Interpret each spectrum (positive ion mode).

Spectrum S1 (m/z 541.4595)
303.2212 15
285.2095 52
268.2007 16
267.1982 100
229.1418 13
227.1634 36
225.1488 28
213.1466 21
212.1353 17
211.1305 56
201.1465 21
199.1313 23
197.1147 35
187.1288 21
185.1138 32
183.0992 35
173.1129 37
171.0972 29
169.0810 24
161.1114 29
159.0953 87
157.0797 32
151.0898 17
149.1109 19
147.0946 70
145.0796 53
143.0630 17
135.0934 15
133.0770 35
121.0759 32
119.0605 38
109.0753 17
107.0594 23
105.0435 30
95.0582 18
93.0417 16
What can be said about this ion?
Low-mass fragments fit 119.0605 C7H7N2+. Observed at 9.9 min.

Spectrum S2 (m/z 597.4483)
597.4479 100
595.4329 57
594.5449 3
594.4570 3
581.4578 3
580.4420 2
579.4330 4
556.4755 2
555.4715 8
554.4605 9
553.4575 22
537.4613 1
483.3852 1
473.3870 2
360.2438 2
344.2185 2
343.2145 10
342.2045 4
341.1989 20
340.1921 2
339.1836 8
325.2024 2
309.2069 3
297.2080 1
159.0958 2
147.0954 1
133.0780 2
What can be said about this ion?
Formula candidates: C33H61N2O7+ (score 0.11, explains 36%). Neutral losses: CO2 to 553.4575. Observed at 10.0 min.

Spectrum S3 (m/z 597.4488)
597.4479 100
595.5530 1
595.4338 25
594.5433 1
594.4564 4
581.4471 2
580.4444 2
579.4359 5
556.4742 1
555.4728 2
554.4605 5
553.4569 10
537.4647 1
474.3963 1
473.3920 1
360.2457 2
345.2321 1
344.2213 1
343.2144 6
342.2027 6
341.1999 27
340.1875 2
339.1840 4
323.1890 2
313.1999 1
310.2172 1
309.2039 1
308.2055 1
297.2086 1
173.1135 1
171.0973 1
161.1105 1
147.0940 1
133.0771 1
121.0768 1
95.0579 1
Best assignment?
Neutral losses: H2O to 579.4359, CO2 to 553.4569. Observed at 10.0 min.

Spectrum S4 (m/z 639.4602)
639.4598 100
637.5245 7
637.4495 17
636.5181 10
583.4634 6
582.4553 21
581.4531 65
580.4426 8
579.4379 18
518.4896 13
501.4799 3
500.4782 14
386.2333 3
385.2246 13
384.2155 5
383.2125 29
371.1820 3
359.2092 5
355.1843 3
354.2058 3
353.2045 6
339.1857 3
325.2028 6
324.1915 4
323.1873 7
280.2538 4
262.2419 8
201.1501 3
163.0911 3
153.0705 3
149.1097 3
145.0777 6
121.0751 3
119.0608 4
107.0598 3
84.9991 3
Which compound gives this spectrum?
Ion formula probably C38H64NaO6+. Observed at 10.0 min.

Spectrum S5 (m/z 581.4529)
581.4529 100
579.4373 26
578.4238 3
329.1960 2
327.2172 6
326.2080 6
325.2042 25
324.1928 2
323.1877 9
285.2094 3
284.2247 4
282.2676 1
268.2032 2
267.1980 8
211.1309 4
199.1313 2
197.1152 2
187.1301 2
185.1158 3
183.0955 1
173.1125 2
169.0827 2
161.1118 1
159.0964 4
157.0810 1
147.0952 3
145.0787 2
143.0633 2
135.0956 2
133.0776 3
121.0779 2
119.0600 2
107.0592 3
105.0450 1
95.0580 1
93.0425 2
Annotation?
Low-mass fragments fit 119.0600 C7H7N2+, 105.0450 C6H5N2+. Observed at 10.0 min.

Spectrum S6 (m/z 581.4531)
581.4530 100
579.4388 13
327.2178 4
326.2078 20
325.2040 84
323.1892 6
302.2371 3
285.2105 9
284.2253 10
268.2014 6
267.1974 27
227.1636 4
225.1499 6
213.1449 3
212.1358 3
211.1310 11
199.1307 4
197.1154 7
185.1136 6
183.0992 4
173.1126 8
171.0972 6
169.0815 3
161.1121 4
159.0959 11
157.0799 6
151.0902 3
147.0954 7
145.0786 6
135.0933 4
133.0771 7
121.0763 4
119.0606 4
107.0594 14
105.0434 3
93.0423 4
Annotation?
Low-mass fragments fit 119.0606 C7H7N2+. Observed at 10.1 min.

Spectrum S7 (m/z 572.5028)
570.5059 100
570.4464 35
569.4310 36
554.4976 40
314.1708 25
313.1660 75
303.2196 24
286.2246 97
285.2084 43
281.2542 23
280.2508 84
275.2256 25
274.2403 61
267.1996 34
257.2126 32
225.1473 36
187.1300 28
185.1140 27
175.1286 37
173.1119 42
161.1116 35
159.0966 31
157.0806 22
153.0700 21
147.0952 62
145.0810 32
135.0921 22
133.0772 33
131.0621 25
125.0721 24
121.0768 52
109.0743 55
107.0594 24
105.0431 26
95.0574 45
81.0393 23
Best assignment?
Low-mass fragments fit 135.0921 C8H11N2+. Observed at 10.1 min.

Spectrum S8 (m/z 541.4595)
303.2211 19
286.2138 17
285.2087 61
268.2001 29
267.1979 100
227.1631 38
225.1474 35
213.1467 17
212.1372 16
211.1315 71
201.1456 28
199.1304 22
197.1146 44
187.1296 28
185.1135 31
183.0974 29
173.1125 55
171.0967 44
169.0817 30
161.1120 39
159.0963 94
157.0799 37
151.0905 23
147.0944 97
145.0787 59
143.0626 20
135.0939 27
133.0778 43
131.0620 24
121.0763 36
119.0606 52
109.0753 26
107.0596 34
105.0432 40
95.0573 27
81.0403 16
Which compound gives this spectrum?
Low-mass fragments fit 119.0606 C7H7N2+. Observed at 10.1 min.

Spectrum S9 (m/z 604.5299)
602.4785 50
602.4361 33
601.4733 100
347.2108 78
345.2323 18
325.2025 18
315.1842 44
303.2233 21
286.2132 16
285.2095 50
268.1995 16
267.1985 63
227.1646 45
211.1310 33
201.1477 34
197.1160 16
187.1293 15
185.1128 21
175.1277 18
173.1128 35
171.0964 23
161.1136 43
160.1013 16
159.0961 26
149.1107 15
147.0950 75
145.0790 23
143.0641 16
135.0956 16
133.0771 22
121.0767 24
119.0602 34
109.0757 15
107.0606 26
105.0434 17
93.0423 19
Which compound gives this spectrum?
Low-mass fragments fit 119.0602 C7H7N2+, 109.0757 C6H9N2+, 107.0606 C6H7N2+. Observed at 10.1 min.

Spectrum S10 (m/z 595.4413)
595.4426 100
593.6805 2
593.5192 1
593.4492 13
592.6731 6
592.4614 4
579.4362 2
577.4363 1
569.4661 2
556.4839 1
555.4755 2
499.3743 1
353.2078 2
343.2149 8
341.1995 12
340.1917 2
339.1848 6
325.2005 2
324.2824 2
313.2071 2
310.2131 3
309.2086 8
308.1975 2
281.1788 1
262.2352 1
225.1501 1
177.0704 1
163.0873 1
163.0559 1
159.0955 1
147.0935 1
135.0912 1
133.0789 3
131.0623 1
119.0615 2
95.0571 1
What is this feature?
Low-mass fragments fit 135.0912 C8H11N2+. Observed at 10.2 min.

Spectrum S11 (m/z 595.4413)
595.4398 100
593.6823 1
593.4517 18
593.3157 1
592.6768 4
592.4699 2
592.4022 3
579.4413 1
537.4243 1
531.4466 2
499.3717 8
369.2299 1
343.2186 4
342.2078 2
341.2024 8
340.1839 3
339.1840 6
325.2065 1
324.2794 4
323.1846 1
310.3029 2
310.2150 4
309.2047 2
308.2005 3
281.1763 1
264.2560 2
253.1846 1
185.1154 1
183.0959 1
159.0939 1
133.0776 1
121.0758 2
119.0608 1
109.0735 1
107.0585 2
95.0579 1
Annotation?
Low-mass fragments fit 119.0608 C7H7N2+. Observed at 10.2 min.

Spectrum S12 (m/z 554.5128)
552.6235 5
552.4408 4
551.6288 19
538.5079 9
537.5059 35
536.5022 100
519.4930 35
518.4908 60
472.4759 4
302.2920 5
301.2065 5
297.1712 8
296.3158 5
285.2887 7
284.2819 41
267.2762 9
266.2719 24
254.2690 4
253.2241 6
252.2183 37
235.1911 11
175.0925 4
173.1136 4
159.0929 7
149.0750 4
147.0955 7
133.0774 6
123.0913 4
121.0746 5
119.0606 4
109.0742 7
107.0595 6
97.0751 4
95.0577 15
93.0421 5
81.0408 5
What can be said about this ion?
Neutral losses: H2O to 536.5022, 2 H2O to 518.4908. Observed at 10.2 min.

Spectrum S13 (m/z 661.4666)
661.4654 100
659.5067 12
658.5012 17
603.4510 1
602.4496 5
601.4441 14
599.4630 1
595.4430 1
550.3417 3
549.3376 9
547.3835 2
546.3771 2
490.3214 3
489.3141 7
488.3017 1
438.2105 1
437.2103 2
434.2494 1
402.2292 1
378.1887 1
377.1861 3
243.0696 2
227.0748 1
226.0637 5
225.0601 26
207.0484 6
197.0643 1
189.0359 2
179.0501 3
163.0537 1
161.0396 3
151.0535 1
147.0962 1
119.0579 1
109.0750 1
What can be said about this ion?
Ion formula probably C37H66NaO8+. Observed at 10.2 min.

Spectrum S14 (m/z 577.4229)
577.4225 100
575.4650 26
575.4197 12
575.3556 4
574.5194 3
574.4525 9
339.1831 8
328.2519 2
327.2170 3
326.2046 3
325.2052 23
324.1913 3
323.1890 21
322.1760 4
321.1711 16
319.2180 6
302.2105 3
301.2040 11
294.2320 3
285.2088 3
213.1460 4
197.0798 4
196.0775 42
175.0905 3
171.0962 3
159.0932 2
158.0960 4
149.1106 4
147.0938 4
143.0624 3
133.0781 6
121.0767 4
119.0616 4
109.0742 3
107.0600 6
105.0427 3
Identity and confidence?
Low-mass fragments fit 158.0960 C11H12N+, 107.0600 C6H7N2+. Observed at 10.3 min.

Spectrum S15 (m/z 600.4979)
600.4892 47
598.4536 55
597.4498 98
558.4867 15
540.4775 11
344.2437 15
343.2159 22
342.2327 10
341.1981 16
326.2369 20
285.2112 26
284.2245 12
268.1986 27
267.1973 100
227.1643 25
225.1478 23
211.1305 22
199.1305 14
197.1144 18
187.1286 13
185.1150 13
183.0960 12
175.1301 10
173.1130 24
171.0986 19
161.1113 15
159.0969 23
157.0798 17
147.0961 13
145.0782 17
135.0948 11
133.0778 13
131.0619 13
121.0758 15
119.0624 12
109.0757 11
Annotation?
Neutral losses: C2H2O to 558.4867. Low-mass fragments fit 109.0757 C6H9N2+. Observed at 10.3 min.

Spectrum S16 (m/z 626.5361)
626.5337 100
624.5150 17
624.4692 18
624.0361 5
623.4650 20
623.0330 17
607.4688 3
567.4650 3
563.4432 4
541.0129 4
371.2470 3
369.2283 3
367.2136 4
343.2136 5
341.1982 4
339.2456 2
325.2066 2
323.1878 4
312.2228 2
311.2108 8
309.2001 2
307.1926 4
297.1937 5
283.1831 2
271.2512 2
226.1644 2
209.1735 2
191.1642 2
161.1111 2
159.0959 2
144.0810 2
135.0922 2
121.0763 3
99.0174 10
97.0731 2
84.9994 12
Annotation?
Low-mass fragments fit 144.0810 C10H10N+, 135.0922 C8H11N2+. Observed at 10.4 min.

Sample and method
Organism or sample type: Sarcophyton glaucum
MS platform: maXis
Study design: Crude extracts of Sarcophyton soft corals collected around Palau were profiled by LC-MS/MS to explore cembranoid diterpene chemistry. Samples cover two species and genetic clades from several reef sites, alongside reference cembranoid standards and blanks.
Run details: strain: S. glaucum clade D; extract: dichloromethane-methanol (1:1); setting: Short Drop-Off, outer slope; method: C18 reverse phase, ESI positive, maXis; latitude and longitude as deposited: 7.26 N, 134.52 E; material: soft coral crude extract
Project: Sarcophyton coral samples from Palau
MassIVE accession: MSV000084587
